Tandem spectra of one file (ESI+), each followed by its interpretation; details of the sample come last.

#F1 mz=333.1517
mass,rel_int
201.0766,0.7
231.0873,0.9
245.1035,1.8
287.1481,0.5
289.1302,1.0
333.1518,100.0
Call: Best ion formula, uncertain: C13H26NaO8+. tR 2.0 min.
Fragment ions: 231.0873 = C10H15O6+ (C3H11NaO2 lost); 245.1035 = C11H17O6+ (C2H9NaO2 lost); 287.1481 = C12H24NaO6+ (CH2O2 lost); 333.1518 = precursor

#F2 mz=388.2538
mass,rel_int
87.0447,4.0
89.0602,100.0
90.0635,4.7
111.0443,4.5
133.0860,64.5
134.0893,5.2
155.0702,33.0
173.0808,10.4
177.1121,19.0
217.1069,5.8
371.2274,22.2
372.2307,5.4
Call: Tentatively Octaethylene glycol, OCCOCCOCCOCCOCCOCCOCCOCCO (C16H34O9, [M+NH4]+). Likely class: Organooxygen compounds. tR 2.0 min.
Fragment ions: 87.0447 = C4H7O2+; 89.0602 = C4H9O2+; 111.0443 = C6H7O2+; 133.0860 = C6H13O3+; 177.1121 = C8H17O4+; 371.2274 = C16H35O9+ (NH3 lost)
Possible structures for C16H34O9 [M+NH4]+ (probability): Octaethylene glycol, OCCOCCOCCOCCOCCOCCOCCOCCO (0.54); not listed (0.46)

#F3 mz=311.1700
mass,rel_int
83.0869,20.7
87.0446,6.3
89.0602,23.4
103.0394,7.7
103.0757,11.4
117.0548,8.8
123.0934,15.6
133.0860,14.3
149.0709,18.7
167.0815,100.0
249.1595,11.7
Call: Best ion formula, uncertain: C13H27O8+. Much of the strong signal is not assigned to this ion. tR 2.1 min.

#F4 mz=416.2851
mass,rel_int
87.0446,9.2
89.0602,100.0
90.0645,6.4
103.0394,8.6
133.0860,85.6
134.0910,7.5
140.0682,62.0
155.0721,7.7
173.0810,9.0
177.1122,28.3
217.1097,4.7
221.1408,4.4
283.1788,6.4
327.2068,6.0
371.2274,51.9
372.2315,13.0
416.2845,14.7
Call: Ion C18H42NO9+, likely [M+NH4]+ of C18H38O9; structure open. Likely class: Organooxygen compounds. A better scan would help confirm this. tR 2.1 min.
Fragment ions: 87.0446 = C4H7O2+; 89.0602 = C4H9O2+; 103.0394 = C4H7O3+; 133.0860 = C6H13O3+; 177.1122 = C8H17O4+; 371.2274 = C16H35O9+ (C2H7N lost); 416.2845 = precursor
Possible structures for C18H38O9 [M+NH4]+ (probability): 3,6,9,12,15,18,21,24-octaoxahexacosan-1-ol, CCOCCOCCOCCOCCOCCOCCOCCOCCO (0.30); not listed (0.70)

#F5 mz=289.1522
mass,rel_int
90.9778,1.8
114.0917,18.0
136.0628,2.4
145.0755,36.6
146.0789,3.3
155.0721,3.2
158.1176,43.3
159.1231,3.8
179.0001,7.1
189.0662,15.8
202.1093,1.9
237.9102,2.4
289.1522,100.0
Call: Best ion formula, uncertain: C14H22N2NaO3+. This ion alone may not settle the call. tR 2.1 min.
Fragment ions: 114.0917 = C6H12NO+ (C8H10NNaO2 lost); 145.0755 = C9H9N2+ (C5H13NaO3 lost); 158.1176 = C8H16NO2+ (C6H6NNaO lost); 289.1522 = precursor

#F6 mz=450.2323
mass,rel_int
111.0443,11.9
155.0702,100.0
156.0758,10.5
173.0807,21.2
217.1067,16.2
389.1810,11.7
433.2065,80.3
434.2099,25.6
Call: Likely 1,4,7,14,17,20-hexaoxacyclohexacosane-8,13,21,26-tetrone, O=C1CCCCC(=O)OCCOCCOC(=O)CCCCC(=O)OCCOCCO1 (C20H32O10, [M+NH4]+). tR 2.1 min.
Fragment ions: 111.0443 = C6H7O2+; 217.1067 = C10H17O5+; 389.1810 = C18H29O9+ (C2H7NO lost); 433.2065 = C20H33O10+ (NH3 lost)
Possible structures for C20H32O10 [M+NH4]+ (probability): 1,4,7,14,17,20-hexaoxacyclohexacosane-8,13,21,26-tetrone, O=C1CCCCC(=O)OCCOCCOC(=O)CCCCC(=O)OCCOCCO1 (0.74); not listed (0.26)

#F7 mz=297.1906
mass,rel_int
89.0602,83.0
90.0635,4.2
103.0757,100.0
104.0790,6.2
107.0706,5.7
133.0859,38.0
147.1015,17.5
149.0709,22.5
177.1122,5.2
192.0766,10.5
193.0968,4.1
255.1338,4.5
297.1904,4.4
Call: [M+H]+ of C13H28O7; a weak lead is hexaethylene glycol monomethyl ether, COCCOCCOCCOCCOCCOCCO or something close to it. Likely class: Organooxygen compounds. tR 2.1 min.
Fragment ions: 89.0602 = C4H9O2+; 103.0757 = C5H11O2+ (C8H18O5 lost); 107.0706 = C4H11O3+ (C9H18O4 lost); 133.0859 = C6H13O3+ (C7H16O4 lost); 147.1015 = C7H15O3+ (C6H14O4 lost); 177.1122 = C8H17O4+ (C5H12O3 lost); 297.1904 = precursor
Possible structures for C13H28O7 [M+H]+ (probability): hexaethylene glycol monomethyl ether, COCCOCCOCCOCCOCCOCCO (0.45); not listed (0.55)

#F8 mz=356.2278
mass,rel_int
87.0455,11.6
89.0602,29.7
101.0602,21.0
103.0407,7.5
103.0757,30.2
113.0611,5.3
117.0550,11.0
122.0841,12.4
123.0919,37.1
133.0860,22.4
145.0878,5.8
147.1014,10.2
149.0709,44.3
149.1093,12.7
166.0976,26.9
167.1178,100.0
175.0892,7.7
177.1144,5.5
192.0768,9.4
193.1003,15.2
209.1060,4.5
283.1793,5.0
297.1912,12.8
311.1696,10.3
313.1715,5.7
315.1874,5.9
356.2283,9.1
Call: Losses from the precursor: C2H7N to 311.1696. By mass alone: 166.0976 C8H12N3O+, 123.0919 C7H11N2+, 117.0550 C5H9O3+, 89.0602 C4H9O2+. Possible markers: 89.0602 (polyethylene glycol unit). No confident formula. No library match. tR 2.1 min.

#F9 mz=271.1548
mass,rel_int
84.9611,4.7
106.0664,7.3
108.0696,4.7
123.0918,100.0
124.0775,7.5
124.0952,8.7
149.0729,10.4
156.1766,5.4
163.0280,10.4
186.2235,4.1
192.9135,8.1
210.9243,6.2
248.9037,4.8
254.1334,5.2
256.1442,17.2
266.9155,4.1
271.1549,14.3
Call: Best ion formula, uncertain: C15H19N4O+. tR 2.1 min.
Fragment ions: 106.0664 = C7H8N+ (C8H11N3O lost); 123.0918 = C7H11N2+ (C8H8N2O lost); 271.1549 = precursor
Possible structures for C15H18N4O [M+H]+ (probability): 1,3-bis(5-amino-2-methylphenyl)urea, Cc1ccc(N)cc1NC(=O)Nc1cc(N)ccc1C (0.23); 1,3-bis(3-amino-4-methylphenyl)urea, Cc1ccc(NC(=O)Nc2ccc(C)c(N)c2)cc1N (0.07); not listed (0.70)

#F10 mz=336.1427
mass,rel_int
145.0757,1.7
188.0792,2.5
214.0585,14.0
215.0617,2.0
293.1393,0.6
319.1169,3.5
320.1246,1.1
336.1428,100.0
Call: Ion C16H19N5NaO2+, likely [M+Na]+ of C16H19N5O2; structure open. tR 2.1 min.
Fragment ions: 145.0757 = C9H9N2+ (C7H10N3NaO2 lost); 188.0792 = C8H11N3NaO+ (C8H8N2O lost); 214.0585 = C9H9N3NaO2+ (C7H10N2 lost); 293.1393 = C15H18N4NaO+ (HNCO lost); 319.1169 = C16H16N4NaO2+ (NH3 lost); 336.1428 = precursor

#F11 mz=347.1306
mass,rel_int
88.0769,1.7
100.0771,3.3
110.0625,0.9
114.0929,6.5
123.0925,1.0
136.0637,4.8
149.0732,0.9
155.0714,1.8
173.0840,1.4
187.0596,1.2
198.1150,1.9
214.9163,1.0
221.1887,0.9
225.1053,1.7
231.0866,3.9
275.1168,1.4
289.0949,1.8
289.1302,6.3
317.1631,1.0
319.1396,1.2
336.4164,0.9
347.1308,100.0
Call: Best ion formula, uncertain: C13H24NaO9+. This ion alone may not settle the call. tR 2.1 min.

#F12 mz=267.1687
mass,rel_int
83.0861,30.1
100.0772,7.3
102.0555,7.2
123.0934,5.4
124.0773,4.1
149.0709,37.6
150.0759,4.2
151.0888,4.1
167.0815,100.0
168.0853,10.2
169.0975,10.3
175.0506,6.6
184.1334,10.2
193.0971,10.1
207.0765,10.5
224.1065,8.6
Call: Best ion formula, uncertain: C14H23N2O3+. tR 2.1 min.
Fragment ions: 83.0861 = C6H11+ (C8H12N2O3 lost); 102.0555 = C4H8NO2+ (C10H15NO lost); 149.0709 = C8H9N2O+ (C6H14O2 lost); 167.0815 = C8H11N2O2+ (C6H12O lost); 169.0975 = C8H13N2O2+ (C6H10O lost); 184.1334 = C10H18NO2+ (C4H5NO lost); 193.0971 = C10H13N2O2+ (C4H10O lost)

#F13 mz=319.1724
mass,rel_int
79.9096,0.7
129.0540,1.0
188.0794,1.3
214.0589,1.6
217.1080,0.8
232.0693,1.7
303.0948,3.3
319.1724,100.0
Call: Best ion formula, uncertain: C13H28NaO7+. This ion alone may not settle the call. tR 2.1 min.

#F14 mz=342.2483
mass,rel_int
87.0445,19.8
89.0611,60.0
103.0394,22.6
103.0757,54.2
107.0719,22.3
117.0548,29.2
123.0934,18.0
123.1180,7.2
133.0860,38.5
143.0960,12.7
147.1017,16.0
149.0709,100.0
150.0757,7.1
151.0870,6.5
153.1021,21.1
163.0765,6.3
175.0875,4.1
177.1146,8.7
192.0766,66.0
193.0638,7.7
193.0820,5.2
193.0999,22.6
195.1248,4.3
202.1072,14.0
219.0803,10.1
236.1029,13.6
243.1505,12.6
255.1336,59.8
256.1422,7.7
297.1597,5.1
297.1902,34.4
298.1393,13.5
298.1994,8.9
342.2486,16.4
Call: Best ion formula, uncertain: C15H36NO7+. A better scan would help confirm this. tR 2.2 min.

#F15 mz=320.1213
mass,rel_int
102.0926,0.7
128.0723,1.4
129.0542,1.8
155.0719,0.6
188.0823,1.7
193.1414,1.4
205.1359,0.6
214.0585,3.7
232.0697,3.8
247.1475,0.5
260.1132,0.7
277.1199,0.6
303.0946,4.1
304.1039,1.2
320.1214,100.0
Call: Ion C13H19N3NaO5+, likely [M+Na]+ of C13H19N3O5; structure open. tR 2.2 min.
Fragment ions: 102.0926 = C5H12NO+; 129.0542 = C6H9O3+ (C7H10N3NaO2 lost); 188.0823 = C10H10N3O+ (C3H9NaO4 lost); 214.0585 = C9H9N3NaO2+ (C4H10O3 lost); 232.0697 = C9H11N3NaO3+ (C4H8O2 lost); 260.1132 = C12H17N2NaO3+•; 303.0946 = C13H16N2NaO5+ (NH3 lost); 304.1039 = C13H17N2NaO5+•; 320.1214 = precursor

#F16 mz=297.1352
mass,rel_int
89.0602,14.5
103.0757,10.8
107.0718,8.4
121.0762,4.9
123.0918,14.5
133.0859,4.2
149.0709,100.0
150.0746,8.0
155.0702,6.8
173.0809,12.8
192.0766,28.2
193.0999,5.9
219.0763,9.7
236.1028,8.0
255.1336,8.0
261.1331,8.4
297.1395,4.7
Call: Best ion formula, uncertain: C16H17N4O2+. This ion alone may not settle the call. tR 2.2 min.
Fragment ions: 103.0757 = C5H11O2+ (C11H6N4 lost); 121.0762 = C7H9N2+ (C9H8N2O2 lost); 123.0918 = C7H11N2+ (C9H6N2O2 lost); 149.0709 = C8H9N2O+ (C8H8N2O lost); 192.0766 = C9H10N3O2+ (C7H7N lost)

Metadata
Species: Homo sapiens
Acquired on: Q Exactive
Study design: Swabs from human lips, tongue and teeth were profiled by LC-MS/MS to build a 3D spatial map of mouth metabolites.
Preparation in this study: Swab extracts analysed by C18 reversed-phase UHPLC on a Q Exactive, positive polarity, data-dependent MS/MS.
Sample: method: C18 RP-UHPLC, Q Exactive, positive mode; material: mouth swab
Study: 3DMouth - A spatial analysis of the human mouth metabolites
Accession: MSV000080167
